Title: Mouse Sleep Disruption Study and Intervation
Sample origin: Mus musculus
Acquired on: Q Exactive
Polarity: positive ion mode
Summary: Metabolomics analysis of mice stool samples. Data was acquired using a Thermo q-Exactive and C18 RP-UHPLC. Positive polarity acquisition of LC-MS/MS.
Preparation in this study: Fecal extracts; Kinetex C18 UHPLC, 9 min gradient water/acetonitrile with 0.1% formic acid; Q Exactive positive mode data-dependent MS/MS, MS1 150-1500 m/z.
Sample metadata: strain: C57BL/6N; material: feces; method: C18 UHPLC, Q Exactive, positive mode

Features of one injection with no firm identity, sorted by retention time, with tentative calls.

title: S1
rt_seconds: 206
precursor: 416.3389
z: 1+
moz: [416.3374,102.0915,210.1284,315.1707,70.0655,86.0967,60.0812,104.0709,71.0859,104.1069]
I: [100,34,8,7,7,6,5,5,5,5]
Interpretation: Best ion formula, uncertain: C23H46NO5+. This scan alone may not settle the call.
Assigned peaks: m/z 60.0812 C3H10N+; m/z 70.0655 C4H8N+; m/z 71.0859 C5H11+; m/z 86.0967 C5H12N+; m/z 102.0915 C5H12NO+; m/z 104.0709 C4H10NO2+; m/z 104.1069 C5H14NO+; m/z 416.3374 C23H46NO5+ (precursor)

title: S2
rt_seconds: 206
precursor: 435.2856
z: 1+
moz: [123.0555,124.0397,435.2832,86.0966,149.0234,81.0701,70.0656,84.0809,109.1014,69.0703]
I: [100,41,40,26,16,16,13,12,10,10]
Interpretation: Best ion formula, uncertain: C24H39N2O5+. This scan alone may not settle the call.
Assigned peaks: m/z 69.0703 C5H9+; m/z 70.0656 C4H8N+; m/z 81.0701 C6H9+; m/z 84.0809 C5H10N+; m/z 86.0966 C5H12N+; m/z 109.1014 C8H13+; m/z 123.0555 C6H7N2O+; m/z 124.0397 C6H6NO2+; m/z 149.0234 C8H5O3+; m/z 435.2832 C24H39N2O5+ (precursor)

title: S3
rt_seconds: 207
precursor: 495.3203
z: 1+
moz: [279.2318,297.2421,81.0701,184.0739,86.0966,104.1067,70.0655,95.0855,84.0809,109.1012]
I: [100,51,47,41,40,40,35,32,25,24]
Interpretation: By mass alone: 109.1012 C8H13+, 104.1067 C5H14NO+, 95.0855 C7H11+, 86.0966 C5H12N+, 84.0809 C5H10N+, 81.0701 C6H9+, 70.0655 C4H8N+. Commonly read as 104.1067 (choline), 84.0809 (lysine or pipecolate immonium), 70.0655 (proline immonium), though other structures fit. No confident formula. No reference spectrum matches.

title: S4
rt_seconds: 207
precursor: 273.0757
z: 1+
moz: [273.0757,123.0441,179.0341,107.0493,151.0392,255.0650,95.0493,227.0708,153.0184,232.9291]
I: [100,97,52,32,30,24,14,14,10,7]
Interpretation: Tentatively BIDD:ER0071, O=C1c2c(O)cc(O)cc2OCC1c1ccc(O)cc1 (C15H12O5, [M+H]+). Likely class: Isoflavonoids.
Assigned peaks: m/z 95.0493 C6H7O+; m/z 107.0493 C7H7O+; m/z 123.0441 C7H7O2+; m/z 151.0392 C8H7O3+; m/z 153.0184 C7H5O4+; m/z 179.0341 C9H7O4+ (C6H6O lost); m/z 227.0708 C14H11O3+ (CH2O2 lost); m/z 255.0650 C15H11O4+ (H2O lost); m/z 273.0757 C15H13O5+ (precursor)
Possible structures for C15H12O5 [M+H]+ (probability): BIDD:ER0071, O=C1c2c(O)cc(O)cc2OCC1c1ccc(O)cc1 (0.52); 6-Hydroxydihydrodaidzein, O=C1c2cc(O)c(O)cc2OCC1c1ccc(O)cc1 (0.18); 8-Hydroxydihydrodaidzein, O=C1c2ccc(O)c(O)c2OCC1c1ccc(O)cc1 (0.05); 7,8-dihydroxy-3-(4-hydroxyphenyl)-3,4-dihydrochromen-2-one, O=C1Oc2c(ccc(O)c2O)CC1c1ccc(O)cc1 (0.04); not listed (0.21)

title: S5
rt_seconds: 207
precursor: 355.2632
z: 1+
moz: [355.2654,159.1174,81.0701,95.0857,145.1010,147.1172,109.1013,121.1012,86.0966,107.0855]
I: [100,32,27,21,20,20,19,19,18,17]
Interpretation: By mass alone: 159.1174 C12H15+, 147.1172 C11H15+, 145.1010 C11H13+, 121.1012 C9H13+, 109.1013 C8H13+, 107.0855 C8H11+, 95.0857 C7H11+, 86.0966 C5H12N+, 81.0701 C6H9+. Commonly read as 86.0966 (leucine or isoleucine immonium), though other structures fit. No confident formula. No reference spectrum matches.

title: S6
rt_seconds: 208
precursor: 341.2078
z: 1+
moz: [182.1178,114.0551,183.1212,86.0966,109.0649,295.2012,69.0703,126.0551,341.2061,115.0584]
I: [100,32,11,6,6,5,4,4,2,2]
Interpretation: Best ion formula, uncertain: C20H30NaO3+. This ion alone may not settle the call. Some main peaks are unassigned, so the spectrum may be mixed.

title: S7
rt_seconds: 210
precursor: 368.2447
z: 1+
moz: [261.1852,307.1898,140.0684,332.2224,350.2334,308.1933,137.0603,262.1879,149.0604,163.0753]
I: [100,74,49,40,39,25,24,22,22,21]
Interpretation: Mass differences fit H2O to 350.2334, 2 H2O to 332.2224. No confident formula. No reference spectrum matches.

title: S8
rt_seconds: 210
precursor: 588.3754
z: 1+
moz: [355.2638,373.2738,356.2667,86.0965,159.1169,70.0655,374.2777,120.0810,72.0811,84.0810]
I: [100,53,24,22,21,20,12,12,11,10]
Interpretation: The ion is C30H54NO10+. This scan alone may not settle the call. Some main peaks are unassigned, so the spectrum may be mixed.
